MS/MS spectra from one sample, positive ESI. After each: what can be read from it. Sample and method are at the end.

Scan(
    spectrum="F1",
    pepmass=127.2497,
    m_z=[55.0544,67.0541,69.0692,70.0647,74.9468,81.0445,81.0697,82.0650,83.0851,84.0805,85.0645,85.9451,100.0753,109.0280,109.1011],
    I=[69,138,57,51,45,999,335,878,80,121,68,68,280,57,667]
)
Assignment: Unassigned. RT 1.3 min.

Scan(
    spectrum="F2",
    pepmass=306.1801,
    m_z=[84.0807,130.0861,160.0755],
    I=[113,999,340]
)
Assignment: Ranked ion formulas (unconfirmed): C16H24N3O3+ (score 0.71, explains 89%). If right, neutral C16H23N3O3, [M+H]+. Assuming C16H24N3O3+: fragment formulas: 160.0755 C10H10NO+, 130.0861 C6H12NO2+, 84.0807 C5H10N+. RT 1.4 min.

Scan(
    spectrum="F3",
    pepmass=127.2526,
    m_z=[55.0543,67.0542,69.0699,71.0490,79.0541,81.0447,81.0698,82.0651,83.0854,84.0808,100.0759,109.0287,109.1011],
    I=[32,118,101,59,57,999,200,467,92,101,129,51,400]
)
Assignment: Unknown. RT 1.2 min.

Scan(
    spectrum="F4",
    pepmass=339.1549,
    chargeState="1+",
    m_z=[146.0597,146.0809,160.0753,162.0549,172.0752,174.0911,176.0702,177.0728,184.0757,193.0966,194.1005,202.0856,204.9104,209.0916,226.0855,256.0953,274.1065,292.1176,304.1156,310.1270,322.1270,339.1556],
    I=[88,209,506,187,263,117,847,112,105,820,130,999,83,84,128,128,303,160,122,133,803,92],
    ann=["C9H8NO+ (C7H15NO5 lost)","C6H12NO3+ (C10H11NO3 lost)","C10H10NO+ (C6H13NO5 lost)","C9H8NO2+ (C7H15NO4 lost)","C11H10NO+ (C5H13NO5 lost)","C11H12NO+ (C5H11NO5 lost)","C10H10NO2+ (C6H13NO4 lost)","","C12H10NO+ (C4H13NO5 lost)","C10H13N2O2+ (C6H10O4 lost)","","C12H12NO2+ (C4H11NO4 lost)","","C10H13N2O3+ (C6H10O3 lost)","C14H12NO2+ (C2H11NO4 lost)","C15H14NO3+ (CH9NO3 lost)","C15H16NO4+ (CH7NO2 lost)","C15H18NO5+ (CH5NO lost)","","C15H20NO6+ (CH3N lost)","C16H20NO6+ (NH3 lost)","C16H23N2O6+ precursor"]
)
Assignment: Tentative composition C16H23N2O6+. Confidence 0.90. RT 1.3 min.

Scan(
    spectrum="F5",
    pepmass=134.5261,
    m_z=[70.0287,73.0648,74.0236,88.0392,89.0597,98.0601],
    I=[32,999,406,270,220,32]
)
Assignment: No annotation. RT 1.4 min.

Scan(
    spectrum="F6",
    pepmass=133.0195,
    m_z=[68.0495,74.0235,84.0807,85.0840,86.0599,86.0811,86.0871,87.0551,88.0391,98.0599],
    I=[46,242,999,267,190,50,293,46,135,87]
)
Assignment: Small ions: 88.0391 C3H6NO2+, 74.0235 C2H4NO2+. RT 1.3 min.

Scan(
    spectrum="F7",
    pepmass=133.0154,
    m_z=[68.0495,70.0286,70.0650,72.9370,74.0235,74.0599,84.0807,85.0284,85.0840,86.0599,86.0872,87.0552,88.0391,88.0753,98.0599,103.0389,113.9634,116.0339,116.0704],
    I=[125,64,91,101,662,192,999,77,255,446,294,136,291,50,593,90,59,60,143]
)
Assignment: Small ions: 70.0286 C3H4NO+, 68.0495 C4H6N+. RT 1.2 min.

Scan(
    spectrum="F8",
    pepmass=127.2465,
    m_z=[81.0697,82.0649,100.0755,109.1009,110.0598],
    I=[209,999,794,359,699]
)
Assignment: Unknown. RT 1.4 min.

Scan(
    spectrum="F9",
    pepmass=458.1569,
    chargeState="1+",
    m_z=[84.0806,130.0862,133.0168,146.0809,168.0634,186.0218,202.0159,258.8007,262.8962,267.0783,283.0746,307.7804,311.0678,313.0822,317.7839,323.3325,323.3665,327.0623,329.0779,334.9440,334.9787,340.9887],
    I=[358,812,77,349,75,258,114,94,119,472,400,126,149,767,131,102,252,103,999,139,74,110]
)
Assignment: Small ions: 146.0809 C6H12NO3+, 130.0862 C6H12NO2+, 84.0806 C5H10N+. RT 1.3 min.

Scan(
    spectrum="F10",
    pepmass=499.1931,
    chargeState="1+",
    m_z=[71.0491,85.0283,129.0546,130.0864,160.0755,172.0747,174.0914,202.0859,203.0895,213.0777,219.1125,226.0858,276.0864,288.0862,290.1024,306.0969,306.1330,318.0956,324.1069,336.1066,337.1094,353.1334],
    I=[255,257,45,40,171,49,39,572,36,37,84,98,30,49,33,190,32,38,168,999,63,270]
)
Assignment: Small ions: 85.0283 C4H5O2+, 71.0491 C4H7O+. RT 1.3 min.

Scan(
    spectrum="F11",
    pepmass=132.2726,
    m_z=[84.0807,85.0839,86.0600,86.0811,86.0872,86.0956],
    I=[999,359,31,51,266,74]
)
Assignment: No confident match or formula. RT 1.4 min.

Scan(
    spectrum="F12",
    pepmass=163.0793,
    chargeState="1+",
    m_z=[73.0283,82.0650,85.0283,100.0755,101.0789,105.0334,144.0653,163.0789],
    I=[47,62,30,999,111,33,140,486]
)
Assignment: The ion is C6H12NO4+. What was isolated is the M+1 isotope of that ion. Confidence 0.97. RT 1.5 min.

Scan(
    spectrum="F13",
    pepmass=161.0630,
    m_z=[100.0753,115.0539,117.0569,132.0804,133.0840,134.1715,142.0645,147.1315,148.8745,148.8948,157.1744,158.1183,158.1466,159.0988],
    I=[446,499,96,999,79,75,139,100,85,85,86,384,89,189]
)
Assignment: Not annotated. RT 1.4 min.

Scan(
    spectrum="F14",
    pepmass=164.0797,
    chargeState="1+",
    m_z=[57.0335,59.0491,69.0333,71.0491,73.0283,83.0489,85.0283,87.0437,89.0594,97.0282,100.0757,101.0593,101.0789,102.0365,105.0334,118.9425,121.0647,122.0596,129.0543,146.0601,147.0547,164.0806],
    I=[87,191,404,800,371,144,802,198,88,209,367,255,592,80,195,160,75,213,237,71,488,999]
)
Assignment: Small ions: 100.0757 C5H10NO+, 89.0594 C4H9O2+, 87.0437 C4H7O2+, 85.0283 C4H5O2+, 83.0489 C5H7O+, 71.0491 C4H7O+, 69.0333 C4H5O+, 59.0491 C3H7O+, 57.0335 C3H5O+. RT 1.4 min.

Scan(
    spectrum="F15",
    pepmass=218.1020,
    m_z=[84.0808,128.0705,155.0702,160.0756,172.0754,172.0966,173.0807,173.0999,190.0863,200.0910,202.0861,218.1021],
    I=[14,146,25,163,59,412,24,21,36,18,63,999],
    ann=["","C6H10NO2+ (C3H6O3 lost)","C8H11O3+ (CH5NO2 lost)","","","C8H14NO3+ (CH2O2 lost)","","","","C9H14NO4+ (H2O lost)","","C9H16NO5+ precursor"]
)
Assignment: Likely formula C9H15NO5 ([M+H]+, ion C9H16NO5+). Class: Carboxylic acids and derivatives. Confidence 0.79. RT 1.4 min.

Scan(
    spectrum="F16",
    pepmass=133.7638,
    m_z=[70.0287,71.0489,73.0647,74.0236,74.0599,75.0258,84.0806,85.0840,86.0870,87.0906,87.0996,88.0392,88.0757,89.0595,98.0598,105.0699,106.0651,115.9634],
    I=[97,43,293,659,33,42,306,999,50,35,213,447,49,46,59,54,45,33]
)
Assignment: Unknown. RT 1.4 min.

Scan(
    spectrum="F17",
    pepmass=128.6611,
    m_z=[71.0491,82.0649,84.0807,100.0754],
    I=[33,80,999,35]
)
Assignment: No confident match or formula. RT 1.5 min.

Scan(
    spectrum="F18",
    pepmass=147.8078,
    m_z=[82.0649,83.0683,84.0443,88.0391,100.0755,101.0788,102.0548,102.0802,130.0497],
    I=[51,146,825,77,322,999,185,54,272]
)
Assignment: No confident match or formula. RT 1.3 min.

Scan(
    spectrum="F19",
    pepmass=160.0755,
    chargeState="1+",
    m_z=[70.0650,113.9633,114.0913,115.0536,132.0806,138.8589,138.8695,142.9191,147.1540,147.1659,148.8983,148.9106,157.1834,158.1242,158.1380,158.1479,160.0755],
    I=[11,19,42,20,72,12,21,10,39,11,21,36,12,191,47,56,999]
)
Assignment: Tentative composition C10H10NO+. May be an in-source fragment. RT 1.3 min.

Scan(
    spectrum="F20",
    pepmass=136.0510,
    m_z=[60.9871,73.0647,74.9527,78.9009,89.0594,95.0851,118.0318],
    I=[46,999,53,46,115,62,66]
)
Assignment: Small ions: 73.0647 C4H9O+. RT 1.4 min.

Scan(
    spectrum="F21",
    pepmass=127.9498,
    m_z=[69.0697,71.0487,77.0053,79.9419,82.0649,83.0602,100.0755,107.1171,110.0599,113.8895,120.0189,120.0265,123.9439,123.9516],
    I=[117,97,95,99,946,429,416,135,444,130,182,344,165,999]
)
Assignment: No annotation. RT 1.4 min.

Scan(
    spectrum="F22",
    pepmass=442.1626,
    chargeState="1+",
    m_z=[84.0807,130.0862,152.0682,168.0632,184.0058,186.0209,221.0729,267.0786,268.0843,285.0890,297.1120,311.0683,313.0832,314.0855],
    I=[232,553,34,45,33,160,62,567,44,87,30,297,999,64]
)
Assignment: Small ions: 130.0862 C6H12NO2+, 84.0807 C5H10N+. Ranked ion formulas (unconfirmed): C19H28N3O7S+ (score 0.13, explains 98%). RT 1.3 min.

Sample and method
The study covers: Aspergillaceae sp., Meruliaceae sp.
Mass spectrometer: Q Exactive Plus
Study design: Thirty wood species were naturally inoculated, wetted and held at high humidity to study microbial growth. Ethanol swab extracts of the microbial growth (SE) and methanol/water extracts of unwetted wood shavings (WS) were analysed by LC-MS/MS to relate wood chemistry to microbial growth.
Material: unwetted wood shavings
Extract: 50/50 methanol/water
Data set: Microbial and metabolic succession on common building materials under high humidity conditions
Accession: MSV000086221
